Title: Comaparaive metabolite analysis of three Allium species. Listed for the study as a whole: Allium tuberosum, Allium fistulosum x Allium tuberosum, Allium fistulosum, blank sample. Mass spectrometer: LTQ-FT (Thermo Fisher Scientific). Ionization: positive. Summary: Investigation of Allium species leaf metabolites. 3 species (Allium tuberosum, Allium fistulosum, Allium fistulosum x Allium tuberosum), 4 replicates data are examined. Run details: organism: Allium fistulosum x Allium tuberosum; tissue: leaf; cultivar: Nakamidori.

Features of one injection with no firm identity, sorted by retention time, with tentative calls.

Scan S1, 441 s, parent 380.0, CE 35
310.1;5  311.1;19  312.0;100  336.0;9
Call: Likely inorganic or metal-containing ion. A better scan would help confirm this. Confidence 0.78.

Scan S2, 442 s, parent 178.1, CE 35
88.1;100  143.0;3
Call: Tentative composition C6H12NO3S+. A better scan would help confirm this. Confidence 0.88.

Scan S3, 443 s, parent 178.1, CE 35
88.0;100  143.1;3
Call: Tentative composition C6H12NO3S+. A better scan would help confirm this. Confidence 0.87.
Chance of each structure for C6H11NO3S [M+H]+: 0.26 2-amino-3-prop-2-enylsulfinylpropanoic acid, C=CC[S+]([O-])CC(N)C(=O)O; 0.08 S-(1-Propenyl)-cysteine sulfoxide, CC=C[S+]([O-])CC(N)C(=O)O; 0.66 something else

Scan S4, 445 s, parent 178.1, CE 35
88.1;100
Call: Tentative composition C6H12NO3S+. A better scan would help confirm this.

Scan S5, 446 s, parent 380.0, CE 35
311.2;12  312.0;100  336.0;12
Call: Likely inorganic or metal-containing ion. A better scan would help confirm this. Confidence 0.78.

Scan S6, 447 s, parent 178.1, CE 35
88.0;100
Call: Composition C6H12NO3S+; not identified further. A better scan would help confirm this.

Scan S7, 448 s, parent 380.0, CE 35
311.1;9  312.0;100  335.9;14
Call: Likely inorganic or metal-containing ion. A better scan would help confirm this. Confidence 0.78.

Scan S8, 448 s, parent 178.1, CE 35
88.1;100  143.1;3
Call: Composition C6H12NO3S+; not identified further. Class: Carboxylic acids and derivatives. A better scan would help confirm this. Confidence 0.93.

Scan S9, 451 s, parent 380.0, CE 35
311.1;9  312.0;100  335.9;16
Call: Likely inorganic or metal-containing ion. A better scan would help confirm this. Confidence 0.78.

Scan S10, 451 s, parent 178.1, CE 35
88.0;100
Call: [M+H]+ of C6H11NO3S; best candidate, uncertain: 2-amino-3-prop-2-enylsulfinylpropanoic acid, C=CC[S+]([O-])CC(N)C(=O)O. Class: Carboxylic acids and derivatives. A better scan would help confirm this. Confidence 0.50.
Chance of each structure for C6H11NO3S [M+H]+: 0.50 2-amino-3-prop-2-enylsulfinylpropanoic acid, C=CC[S+]([O-])CC(N)C(=O)O; 0.08 S-(1-Propenyl)-cysteine sulfoxide, CC=C[S+]([O-])CC(N)C(=O)O; 0.42 something else

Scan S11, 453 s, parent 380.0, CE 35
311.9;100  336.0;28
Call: Likely inorganic or metal-containing ion. A better scan would help confirm this. Confidence 0.78.

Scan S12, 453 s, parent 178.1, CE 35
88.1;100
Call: Tentative composition C6H12NO3S+. A better scan would help confirm this.

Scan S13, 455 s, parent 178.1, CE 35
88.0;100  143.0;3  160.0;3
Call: Tentative composition C6H12NO3S+. A better scan would help confirm this. Confidence 0.88.

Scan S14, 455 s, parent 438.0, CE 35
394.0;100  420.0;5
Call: Likely inorganic or metal-containing ion. Confidence 0.65.

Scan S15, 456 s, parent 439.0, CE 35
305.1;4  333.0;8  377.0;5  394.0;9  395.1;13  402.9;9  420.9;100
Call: Likely inorganic or metal-containing ion. A better scan would help confirm this. Confidence 0.78.

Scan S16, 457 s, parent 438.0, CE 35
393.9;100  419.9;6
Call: Likely inorganic or metal-containing ion. Confidence 0.65.

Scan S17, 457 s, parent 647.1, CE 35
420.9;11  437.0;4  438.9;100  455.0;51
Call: Likely inorganic or metal-containing ion. A better scan would help confirm this. Confidence 0.78.

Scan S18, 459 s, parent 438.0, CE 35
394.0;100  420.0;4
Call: Likely inorganic or metal-containing ion. Confidence 0.65.

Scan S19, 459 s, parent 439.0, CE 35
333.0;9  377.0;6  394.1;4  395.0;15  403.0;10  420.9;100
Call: Likely inorganic or metal-containing ion. A better scan would help confirm this. Confidence 0.78.

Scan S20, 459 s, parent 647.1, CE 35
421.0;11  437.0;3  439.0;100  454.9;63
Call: Likely inorganic or metal-containing ion. Confidence 0.65.

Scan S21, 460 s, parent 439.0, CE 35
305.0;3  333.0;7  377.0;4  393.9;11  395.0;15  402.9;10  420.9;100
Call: Likely inorganic or metal-containing ion. A better scan would help confirm this. Confidence 0.78.

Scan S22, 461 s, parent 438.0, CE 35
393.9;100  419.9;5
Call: Likely inorganic or metal-containing ion. Confidence 0.65.

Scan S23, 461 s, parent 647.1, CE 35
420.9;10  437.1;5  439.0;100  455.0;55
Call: Likely inorganic or metal-containing ion. A better scan would help confirm this. Confidence 0.78.

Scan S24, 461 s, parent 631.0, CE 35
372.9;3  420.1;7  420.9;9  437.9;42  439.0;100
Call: Likely inorganic or metal-containing ion. A better scan would help confirm this. Confidence 0.78.

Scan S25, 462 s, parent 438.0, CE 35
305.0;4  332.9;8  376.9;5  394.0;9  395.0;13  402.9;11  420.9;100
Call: Likely inorganic or metal-containing ion. A better scan would help confirm this. Confidence 0.78.

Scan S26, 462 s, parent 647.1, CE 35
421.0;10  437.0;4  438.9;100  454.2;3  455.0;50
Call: Likely inorganic or metal-containing ion. A better scan would help confirm this. Confidence 0.78.

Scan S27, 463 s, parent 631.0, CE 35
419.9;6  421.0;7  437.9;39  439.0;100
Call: Likely inorganic or metal-containing ion. A better scan would help confirm this. Confidence 0.78.

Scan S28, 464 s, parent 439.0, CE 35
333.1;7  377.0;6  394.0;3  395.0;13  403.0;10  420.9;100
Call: Likely inorganic or metal-containing ion. A better scan would help confirm this. Confidence 0.78.

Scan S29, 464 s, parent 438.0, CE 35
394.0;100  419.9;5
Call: Likely inorganic or metal-containing ion. Confidence 0.65.
